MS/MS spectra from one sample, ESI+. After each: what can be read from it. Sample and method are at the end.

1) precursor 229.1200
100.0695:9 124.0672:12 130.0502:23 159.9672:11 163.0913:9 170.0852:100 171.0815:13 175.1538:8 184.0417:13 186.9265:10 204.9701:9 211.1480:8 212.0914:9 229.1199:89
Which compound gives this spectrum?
Composition C10H17N2O4+; not identified further. This scan alone may not settle the call. Much of the strong signal is not assigned to this ion. Retention time: 1.5 min.

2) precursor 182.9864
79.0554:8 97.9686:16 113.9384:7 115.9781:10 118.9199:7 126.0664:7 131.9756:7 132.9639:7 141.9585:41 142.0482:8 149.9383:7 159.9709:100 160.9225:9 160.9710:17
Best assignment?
Reads as inorganic or metal-containing ion. Confidence 0.80. Retention time: 1.6 min.

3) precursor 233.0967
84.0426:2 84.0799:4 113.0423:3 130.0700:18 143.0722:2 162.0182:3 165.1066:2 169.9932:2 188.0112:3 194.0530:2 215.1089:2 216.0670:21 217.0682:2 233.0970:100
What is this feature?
Composition C9H17N2O3S+; not identified further. This scan alone may not settle the call. Retention time: 1.5 min.

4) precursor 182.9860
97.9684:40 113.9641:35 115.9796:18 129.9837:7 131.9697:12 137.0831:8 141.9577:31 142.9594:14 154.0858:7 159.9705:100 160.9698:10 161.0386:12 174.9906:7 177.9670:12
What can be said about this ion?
Reads as inorganic or metal-containing ion. Confidence 0.80. Retention time: 1.6 min.

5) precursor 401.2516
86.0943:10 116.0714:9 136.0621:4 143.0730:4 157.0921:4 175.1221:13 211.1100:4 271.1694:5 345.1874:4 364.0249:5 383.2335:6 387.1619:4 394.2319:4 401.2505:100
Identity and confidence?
Precursor loses C4H8 to 345.1874. Small ions: 116.0714 C5H10NO2+. No formula scored well. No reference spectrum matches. Retention time: 1.5 min.

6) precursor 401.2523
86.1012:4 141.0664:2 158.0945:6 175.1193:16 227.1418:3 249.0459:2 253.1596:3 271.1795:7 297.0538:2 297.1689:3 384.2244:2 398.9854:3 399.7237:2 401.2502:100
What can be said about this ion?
Precursor loses NH3 to 384.2244. No formula scored well. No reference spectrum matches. Retention time: 1.5 min.

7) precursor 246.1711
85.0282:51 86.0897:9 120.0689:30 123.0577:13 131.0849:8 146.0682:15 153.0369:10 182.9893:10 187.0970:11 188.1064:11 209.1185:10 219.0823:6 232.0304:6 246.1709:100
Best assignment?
Composition C12H24NO4+; not identified further. This scan alone may not settle the call. Retention time: 1.7 min.

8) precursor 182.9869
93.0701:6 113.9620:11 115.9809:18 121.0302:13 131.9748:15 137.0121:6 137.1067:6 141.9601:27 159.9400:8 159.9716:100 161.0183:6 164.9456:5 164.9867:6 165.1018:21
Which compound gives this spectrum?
Reads as inorganic or metal-containing ion. Confidence 0.80. Retention time: 1.6 min.

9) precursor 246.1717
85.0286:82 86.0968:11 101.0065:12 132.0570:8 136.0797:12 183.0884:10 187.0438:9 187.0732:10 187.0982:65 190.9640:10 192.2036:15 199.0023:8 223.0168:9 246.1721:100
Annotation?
Tentative composition C12H24NO4+. Retention time: 1.6 min.

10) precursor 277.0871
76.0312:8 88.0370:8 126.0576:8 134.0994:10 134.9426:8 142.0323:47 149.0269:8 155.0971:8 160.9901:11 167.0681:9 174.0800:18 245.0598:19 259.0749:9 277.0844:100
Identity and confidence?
Precursor loses CH4O to 245.0598. No formula scored well. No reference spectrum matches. Retention time: 1.5 min.

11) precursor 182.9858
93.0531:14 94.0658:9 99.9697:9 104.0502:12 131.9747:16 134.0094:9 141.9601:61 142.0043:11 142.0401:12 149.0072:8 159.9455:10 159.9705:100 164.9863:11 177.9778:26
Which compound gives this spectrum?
Reads as inorganic or metal-containing ion. Confidence 0.80. Retention time: 1.6 min.

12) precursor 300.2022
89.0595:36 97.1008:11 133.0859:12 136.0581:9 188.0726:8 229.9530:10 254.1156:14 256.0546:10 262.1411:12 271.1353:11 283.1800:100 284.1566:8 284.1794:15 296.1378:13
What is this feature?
Tentative composition C12H30NO7+. This spectrum alone may not be enough to confirm it. Retention time: 1.6 min.

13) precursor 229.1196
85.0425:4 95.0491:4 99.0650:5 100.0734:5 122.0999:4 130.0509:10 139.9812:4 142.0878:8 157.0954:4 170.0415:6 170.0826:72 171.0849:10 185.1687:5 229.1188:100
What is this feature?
Composition C10H17N2O4+; not identified further. Likely class: Carboxylic acids and derivatives. This scan alone may not settle the call. Confidence 0.92. Retention time: 1.5 min.
Peak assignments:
m/z 95.0491 C6H7O+
m/z 130.0509 C5H8NO3+
m/z 170.0826 C8H12NO3+
m/z 229.1188 C10H17N2O4+ precursor

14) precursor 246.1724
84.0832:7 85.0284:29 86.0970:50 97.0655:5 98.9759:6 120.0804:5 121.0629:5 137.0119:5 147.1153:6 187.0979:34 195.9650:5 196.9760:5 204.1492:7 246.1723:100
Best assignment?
Precursor loses C3H9N to 187.0979. Small ions: 97.0655 C6H9O+, 86.0970 C5H12N+. No formula scored well. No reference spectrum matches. Retention time: 1.6 min.

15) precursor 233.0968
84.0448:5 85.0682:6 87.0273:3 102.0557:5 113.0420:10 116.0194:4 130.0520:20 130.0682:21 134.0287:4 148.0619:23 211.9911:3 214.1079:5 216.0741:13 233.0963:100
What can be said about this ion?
Ion C9H17N2O3S+, likely [M+H]+ of C9H16N2O3S; structure open. This scan alone may not settle the call. Confidence 0.90. Retention time: 1.6 min.
Peak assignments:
m/z 84.0448 C4H6NO+
m/z 87.0273 C4H7S+
m/z 102.0557 C4H8NO2+
m/z 113.0420 C6H9S+
m/z 130.0520 C8H6N2+•
m/z 130.0682 C6H12NS+
m/z 233.0963 C9H17N2O3S+ precursor

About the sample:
Sample origin: Mus musculus
Mass spectrometer: Bruker impact HD (Q-TOF)
Preparation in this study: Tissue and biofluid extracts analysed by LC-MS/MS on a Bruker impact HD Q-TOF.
Treatment: poly(I:C) (maternal immune stimulation)
Material: maternal brain
Time: embryonic day 17.5
Dataset: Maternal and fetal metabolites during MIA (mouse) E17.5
